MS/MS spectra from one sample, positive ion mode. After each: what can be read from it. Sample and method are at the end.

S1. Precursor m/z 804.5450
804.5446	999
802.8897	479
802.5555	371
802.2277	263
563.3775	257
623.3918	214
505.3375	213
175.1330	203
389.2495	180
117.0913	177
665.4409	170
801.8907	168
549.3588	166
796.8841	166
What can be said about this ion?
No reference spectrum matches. No confident formula. Small ions: 117.0913 C6H13O2+. Elutes at 647 s.

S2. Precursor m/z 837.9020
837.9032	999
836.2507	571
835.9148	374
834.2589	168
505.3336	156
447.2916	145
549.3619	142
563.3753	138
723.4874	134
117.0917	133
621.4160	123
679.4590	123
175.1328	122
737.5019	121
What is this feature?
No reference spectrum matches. No confident formula. Small ions: 117.0917 C6H13O2+. Elutes at 647 s.

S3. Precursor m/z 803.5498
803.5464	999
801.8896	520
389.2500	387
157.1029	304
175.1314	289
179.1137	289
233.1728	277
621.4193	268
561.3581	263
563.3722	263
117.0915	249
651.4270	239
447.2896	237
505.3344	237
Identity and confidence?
Best ion formula, uncertain: C48H76NaO8+. A better scan would help confirm this. Elutes at 634 s.

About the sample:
Organism: Cyanobacteria
MS platform: maXis
Study: Cyanobacteria Plate 32 33 34
MassIVE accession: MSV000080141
